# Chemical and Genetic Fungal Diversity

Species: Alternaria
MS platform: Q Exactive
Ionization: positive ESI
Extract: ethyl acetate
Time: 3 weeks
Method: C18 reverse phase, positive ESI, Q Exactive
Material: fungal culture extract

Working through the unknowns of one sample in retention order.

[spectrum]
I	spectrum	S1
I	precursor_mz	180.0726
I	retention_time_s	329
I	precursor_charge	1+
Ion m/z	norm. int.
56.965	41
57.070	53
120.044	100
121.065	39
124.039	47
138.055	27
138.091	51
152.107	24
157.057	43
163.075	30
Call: Fragments with one fitting formula: 57.070 C4H9+. No formula scored well. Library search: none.

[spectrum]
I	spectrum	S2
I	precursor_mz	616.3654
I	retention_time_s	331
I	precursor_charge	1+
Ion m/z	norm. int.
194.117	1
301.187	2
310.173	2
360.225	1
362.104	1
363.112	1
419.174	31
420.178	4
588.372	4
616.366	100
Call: Ion formula probably C30H51N5NaO7+.

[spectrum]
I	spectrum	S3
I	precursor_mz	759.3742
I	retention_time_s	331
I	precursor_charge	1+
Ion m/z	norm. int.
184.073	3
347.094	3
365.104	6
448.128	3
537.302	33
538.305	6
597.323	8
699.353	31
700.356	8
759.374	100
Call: Neutral losses: C2H4O2 to 699.353, C6H10O5 to 597.323. No formula scored well. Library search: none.

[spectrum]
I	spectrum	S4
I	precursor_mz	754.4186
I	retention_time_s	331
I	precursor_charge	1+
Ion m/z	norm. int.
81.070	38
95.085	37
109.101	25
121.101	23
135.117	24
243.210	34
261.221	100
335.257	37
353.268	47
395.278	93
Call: Fragments with one fitting formula: 135.117 C10H15+, 109.101 C8H13+, 95.085 C7H11+, 81.070 C6H9+. Formula candidates: C35H64NO16+, score 0.35. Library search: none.

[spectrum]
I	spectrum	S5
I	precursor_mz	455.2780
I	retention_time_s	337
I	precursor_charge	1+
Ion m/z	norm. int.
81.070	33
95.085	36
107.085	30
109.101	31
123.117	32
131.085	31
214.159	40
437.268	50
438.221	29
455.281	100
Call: Neutral losses: H2O to 437.268. Fragments with one fitting formula: 131.085 C10H11+, 123.117 C9H15+, 109.101 C8H13+, 107.085 C8H11+, 95.085 C7H11+, 81.070 C6H9+. No formula scored well. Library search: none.

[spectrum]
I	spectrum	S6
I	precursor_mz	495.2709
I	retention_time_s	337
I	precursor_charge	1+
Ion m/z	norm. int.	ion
69.070	1	C5H9+
81.070	1	C6H9+
95.085	1	C7H11+
135.080	6	C9H11O+
173.095	1	C12H13O+
209.117	11	C12H17O3+
210.120	2
387.212	1	C21H32NaO5+
477.257	2
495.270	100	C28H40NaO6+ precursor
Call: Ion formula probably C28H40NaO6+. Another ion of the same compound would help confirm this. Estimated probability 0.89.

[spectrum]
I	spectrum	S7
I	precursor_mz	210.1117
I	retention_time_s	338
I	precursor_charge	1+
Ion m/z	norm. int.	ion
81.033	3
112.039	18	C5H6NO2+ loss of C6H10O
150.054	5	C8H8NO2+ loss of C3H8O
154.049	100	C7H8NO3+ loss of C4H8
155.053	4
168.065	14	C8H10NO3+ loss of C3H6
169.049	4
182.081	5	C9H12NO3+ loss of C2H4
193.122	3
210.112	8	C11H16NO3+ precursor
Call: Ion C11H16NO3+, likely [M+H]+ of C11H15NO3; structure open. Estimated probability 0.85.

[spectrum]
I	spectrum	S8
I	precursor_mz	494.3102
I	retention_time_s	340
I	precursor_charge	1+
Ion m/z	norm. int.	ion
135.080	45	C9H11O+
136.084	2
173.096	13	C12H13O+
209.117	100	C12H17O3+ (piece *C(C)(C)c1ccc(OCC(O)CO)cc1)
210.120	7
309.205	4
Call: [M+NH4]+ of C27H40O7, probably CCCCOCCOCC(O)COc1ccc(C(C)(C)c2ccc(OCC(O)CO)cc2)cc1. Class: Benzene and substituted derivatives. Estimated probability 0.78.
Chance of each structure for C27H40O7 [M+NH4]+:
- CCCCOCCOCC(O)COc1ccc(C(C)(C)c2ccc(OCC(O)CO)cc2)cc1 (78%)
- something else (22%)

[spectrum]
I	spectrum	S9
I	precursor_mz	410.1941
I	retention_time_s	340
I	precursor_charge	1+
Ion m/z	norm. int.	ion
81.070	3	C6H9+
85.065	4	C5H9O+
95.085	4	C7H11+
107.085	3	C8H11+
109.101	3	C8H13+
145.101	3	C11H13+
147.117	3	C11H15+
267.174	4	C19H23O+
366.203	3	C21H29NNaO3+ loss of CO2
410.192	100	C22H29NNaO5+ precursor
Call: Ion formula probably C22H29NNaO5+. Another ion of the same compound would help confirm this. Estimated probability 0.75.

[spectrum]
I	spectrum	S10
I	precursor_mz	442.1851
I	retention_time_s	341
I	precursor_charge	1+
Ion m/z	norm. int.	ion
81.070	11	C6H9+
95.085	9	C7H11+
109.101	11	C8H13+
175.075	14	C11H11O2+
194.044	62	C9H8NO4+
203.142	9	C14H19O+
213.127	100	C15H17O+
214.130	11
231.137	85	C15H19O2+
442.180	10	C24H28NO7+ precursor
Call: Ion C24H28NO7+, likely [M+H]+ of C24H27NO7; structure open. Estimated probability 0.86.
Chance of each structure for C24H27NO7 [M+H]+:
- Platensimycin, CC12CC34C=CC(=O)C(C)(CCC(=O)Nc5c(O)ccc(C(=O)O)c5O)C3C(CC1C4)O2 (33%)
- CC1=C2C3OC(=O)C(C)C3CCC(C)(O)C2CC1OC(=O)C=Cc1ccc([N+](=O)[O-])cc1 (30%)
- Platencin A1, C=C1CC23C=CC(=O)C(C)(CCC(=O)Nc4c(O)ccc(C(=O)O)c4O)C2CC1CC3O (6%)
- platencin A2, C=C1CC23C=CC(=O)C(C)(CCC(=O)Nc4c(O)ccc(C(=O)O)c4O)C2CC1C(O)C3 (3%)
- something else (28%)

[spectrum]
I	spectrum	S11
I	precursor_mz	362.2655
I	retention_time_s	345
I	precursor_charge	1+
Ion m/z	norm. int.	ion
69.070	5	C5H9+
81.070	5	C6H9+
95.049	5	C6H7O+
109.101	12	C8H13+
145.101	6	C11H13+
149.132	6	C11H17+
187.148	8	C14H19+
217.158	5
345.205	9
362.266	100	C20H37NNaO3+ precursor
Call: Ion formula probably C20H37NNaO3+. Another ion of the same compound would help confirm this. Estimated probability 0.65.

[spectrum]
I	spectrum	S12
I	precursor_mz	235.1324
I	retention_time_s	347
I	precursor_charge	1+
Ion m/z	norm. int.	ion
119.085	8	C9H11+
147.116	9	C11H15+ loss of C3H4O3
157.101	14	C12H13+ loss of C2H6O3
159.116	16	C12H15+ loss of C2H4O3
175.111	16	C12H15O+ loss of C2H4O2
185.096	11	C13H13O+ loss of CH6O2
189.127	13	C13H17O+ loss of CH2O2
203.106	11	C13H15O2+ loss of CH4O
217.085	18
235.132	100	C14H19O3+ precursor
Call: Ion C14H19O3+, likely [M+H]+ of C14H18O3; structure open. Class: Pyrans. Estimated probability 0.90.
Chance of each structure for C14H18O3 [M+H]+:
- Phomenin B, CC=C(C)C=C(C)c1cc(OC)c(C)c(=O)o1 (28%)
- CC=C(C)C=C(C)c1oc(=O)cc(OC)c1C (14%)
- CCC=C(C)C=Cc1cc(OC)c(C)c(=O)o1 (4%)
- something else (54%)

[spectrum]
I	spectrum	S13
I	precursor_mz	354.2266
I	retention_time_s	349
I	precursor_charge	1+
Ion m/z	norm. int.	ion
67.054	12	C5H7+
81.070	15	C6H9+
95.085	14	C7H11+
99.080	12	C6H11O+
151.111	64	C10H15O+
154.122	22	C9H16NO+
172.133	16	C9H18NO2+
275.200	12	C18H27O2+ loss of CH5NO3
293.210	100	C18H29O3+ loss of CH3NO2
294.213	12
Call: Ion formula probably C19H32NO5+. Estimated probability 0.77.

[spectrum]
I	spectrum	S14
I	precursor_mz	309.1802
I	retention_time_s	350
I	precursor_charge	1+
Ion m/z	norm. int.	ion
168.101	6	C9H14NO2+
212.971	16
226.951	13
230.982	17
253.998	8
273.159	14	C16H21N2O2+ loss of 2 H2O
286.086	9
291.169	17	C16H23N2O3+ loss of H2O
291.196	9
309.180	100	C16H25N2O4+ precursor
Call: Ion formula probably C16H25N2O4+. Estimated probability 0.79.

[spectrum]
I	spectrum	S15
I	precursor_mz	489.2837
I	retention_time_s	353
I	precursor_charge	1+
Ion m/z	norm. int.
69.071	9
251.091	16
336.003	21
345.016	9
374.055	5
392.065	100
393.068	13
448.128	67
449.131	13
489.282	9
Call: The ion is C28H41O7+. A better scan would help confirm this. Much of the strong signal is not assigned to this ion.

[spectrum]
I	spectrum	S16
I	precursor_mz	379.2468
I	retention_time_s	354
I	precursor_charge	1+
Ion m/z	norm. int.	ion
80.049	54
81.070	31	C6H9+
95.049	53	C6H7O+
95.085	33	C7H11+
111.044	37	C6H7O2+
132.081	41
157.049	49	C7H9O4+
299.236	100	C21H31O+ loss of CH4O4
300.239	38
379.245	51	C22H35O5+ precursor
Call: Ion C22H35O5+, likely [M+H]+ of C22H34O5; structure open. Estimated probability 0.82.

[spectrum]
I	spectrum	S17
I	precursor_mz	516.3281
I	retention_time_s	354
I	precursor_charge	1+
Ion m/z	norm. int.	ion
220.094	100	C10H15NNaO3+
221.097	6
319.223	59	C18H32NaO3+
320.226	6
516.330	28	C28H47NNaO6+ precursor
Call: Ion C28H47NNaO6+, likely [M+Na]+ of C28H47NO6; structure open. Estimated probability 0.81.

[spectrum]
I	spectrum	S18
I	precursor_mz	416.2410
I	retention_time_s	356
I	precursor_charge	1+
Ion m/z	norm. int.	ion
58.065	49	C3H8N+
119.085	100	C9H11+
120.089	27
121.101	15
157.101	23	C12H13+
159.116	18	C12H15+
253.195	57	C19H25+
271.205	99	C19H27O+
272.208	28
312.170	20
Call: Ion C24H34NO5+, likely [M+H]+ of C24H33NO5; structure open. A better scan would help confirm this. Estimated probability 0.77.

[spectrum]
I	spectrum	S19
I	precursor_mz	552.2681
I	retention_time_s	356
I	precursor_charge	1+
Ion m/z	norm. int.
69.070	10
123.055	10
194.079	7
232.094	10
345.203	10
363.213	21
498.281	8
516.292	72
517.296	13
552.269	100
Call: Neutral losses: HCl to 516.292. Fragments with one fitting formula: 123.055 C6H7N2O+, 69.070 C5H9+. No formula scored well. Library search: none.

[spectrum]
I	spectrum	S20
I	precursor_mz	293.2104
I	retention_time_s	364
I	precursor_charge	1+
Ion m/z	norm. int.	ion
67.054	12	C5H7+
69.070	21	C5H9+
81.070	22	C6H9+
83.085	15	C6H11+
86.060	100
95.085	28	C7H11+
97.101	11	C7H13+
109.101	15	C8H13+
264.268	10
293.210	22	C18H29O3+ precursor
Call: The ion is C18H29O3+. Estimated probability 0.99.

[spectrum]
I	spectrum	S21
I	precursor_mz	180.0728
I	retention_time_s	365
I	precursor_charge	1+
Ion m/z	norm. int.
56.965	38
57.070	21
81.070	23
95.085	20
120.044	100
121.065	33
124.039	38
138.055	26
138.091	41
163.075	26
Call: Fragments with one fitting formula: 57.070 C4H9+. No formula scored well. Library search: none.

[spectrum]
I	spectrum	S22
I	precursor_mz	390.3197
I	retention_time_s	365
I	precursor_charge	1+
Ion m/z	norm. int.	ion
57.070	12	C4H9+
71.085	17	C5H11+
86.060	41	C4H8NO+
88.075	12	C4H10NO+
102.055	9	C4H8NO2+
132.065	73	C5H10NO3+
149.023	100
167.033	13
372.310	15	C21H42NO4+ loss of H2O
390.321	59	C21H44NO5+ precursor
Call: Ion C21H44NO5+, likely [M+H]+ of C21H43NO5; structure open. Estimated probability 0.98.

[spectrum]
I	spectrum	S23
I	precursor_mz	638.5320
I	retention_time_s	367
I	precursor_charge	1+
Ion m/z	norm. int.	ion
81.070	8	C6H9+
86.060	49	C4H8NO+
95.085	14	C7H11+
169.049	14	C8H9O4+
183.065	12	C9H11O4+
294.278	100	C19H36NO+
295.282	11
312.289	15	C19H38NO2+
377.065	8
561.137	16
Call: Ion formula probably C38H72NO6+. Estimated probability 0.76.

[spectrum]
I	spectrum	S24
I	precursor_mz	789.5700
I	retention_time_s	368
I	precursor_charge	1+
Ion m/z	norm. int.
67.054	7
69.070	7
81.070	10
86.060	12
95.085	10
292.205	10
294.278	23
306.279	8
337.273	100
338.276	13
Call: Fragments with one fitting formula: 95.085 C7H11+, 86.060 C4H8NO+, 81.070 C6H9+, 69.070 C5H9+, 67.054 C5H7+. No formula scored well. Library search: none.

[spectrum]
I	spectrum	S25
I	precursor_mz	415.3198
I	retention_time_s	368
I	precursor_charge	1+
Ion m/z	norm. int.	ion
58.065	63
69.070	18	C5H9+
119.085	35	C9H11+
125.096	17	C8H13O+
157.101	21	C12H13+
171.149	15
253.195	60	C19H25+
271.205	100	C19H27O+
312.170	34
415.319	23	C27H43O3+ precursor
Call: [M+H]+ of C27H42O3; probably diosgenin, CC1CCC2(OC1)OC1CC3C4CC=C5CC(O)CCC5(C)C4CCC3(C)C1C2C or a near isomer. Estimated probability 0.74.
Chance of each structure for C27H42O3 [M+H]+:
- diosgenin, CC1CCC2(OC1)OC1CC3C4CC=C5CC(O)CCC5(C)C4CCC3(C)C1C2C (22%)
- CC1CCC2(OC1)OC1CC3C4CC(O)C5CC=CCC5(C)C4CCC3(C)C1C2C (7%)
- Pseudodiosgenin, CC1=C(CCC(C)CO)OC2CC3C4CC=C5CC(O)CCC5(C)C4CCC3(C)C12 (4%)
- something else (67%)

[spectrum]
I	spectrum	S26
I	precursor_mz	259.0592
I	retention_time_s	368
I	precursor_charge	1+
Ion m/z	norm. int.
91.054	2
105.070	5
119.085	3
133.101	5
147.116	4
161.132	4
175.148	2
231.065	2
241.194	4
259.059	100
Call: The ion is C14H11O5+. Another ion of the same compound would help confirm this.

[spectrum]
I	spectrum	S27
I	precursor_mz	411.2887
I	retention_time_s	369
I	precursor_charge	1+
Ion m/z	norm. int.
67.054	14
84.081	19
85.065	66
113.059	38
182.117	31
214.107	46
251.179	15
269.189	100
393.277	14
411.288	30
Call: Neutral losses: H2O to 393.277. Fragments with one fitting formula: 113.059 C6H9O2+, 85.065 C5H9O+, 84.081 C5H10N+, 67.054 C5H7+. No formula scored well. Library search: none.

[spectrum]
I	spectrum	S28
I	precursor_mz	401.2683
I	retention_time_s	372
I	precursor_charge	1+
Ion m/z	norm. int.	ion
81.070	79	C6H9+
93.070	46	C7H9+
95.085	100	C7H11+
105.070	43	C8H9+
107.085	55	C8H11+
109.101	64	C8H13+
121.101	42
134.045	63
145.101	44	C11H13+
201.163	83	C15H21+
Call: Ion C25H37O4+, likely [M+H]+ of C25H36O4; structure open. A better scan would help confirm this. Estimated probability 0.78.
Chance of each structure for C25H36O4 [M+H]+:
- Ophiobolin A, CC(C)=CC1CC(C)C2(CCC3(C)CC4C(C(=O)CC4(C)O)C(C=O)=CCC32)O1 (12%)
- something else (88%)

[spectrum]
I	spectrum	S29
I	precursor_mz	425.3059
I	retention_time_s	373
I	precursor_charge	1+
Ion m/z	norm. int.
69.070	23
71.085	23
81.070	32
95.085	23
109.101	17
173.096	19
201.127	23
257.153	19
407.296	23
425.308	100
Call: Neutral losses: H2O to 407.296. Fragments with one fitting formula: 109.101 C8H13+, 95.085 C7H11+, 81.070 C6H9+, 71.085 C5H11+, 69.070 C5H9+. No formula scored well. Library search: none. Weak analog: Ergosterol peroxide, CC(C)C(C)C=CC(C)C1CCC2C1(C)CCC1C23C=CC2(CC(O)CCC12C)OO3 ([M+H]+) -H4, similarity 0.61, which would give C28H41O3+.

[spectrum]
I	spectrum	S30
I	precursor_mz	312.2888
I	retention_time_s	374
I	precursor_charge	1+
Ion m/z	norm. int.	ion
69.070	21	C5H9+
81.070	18	C6H9+
83.085	13	C6H11+
86.060	68	C4H8NO+
95.085	24	C7H11+
109.101	13	C8H13+
264.268	11	C18H34N+ loss of CH4O2
294.214	24
294.278	100	C19H36NO+ loss of H2O
295.282	12
Call: A weak lead: SPB 19:2;O2, C19H37NO2, [M+H]+. Estimated probability 0.88.
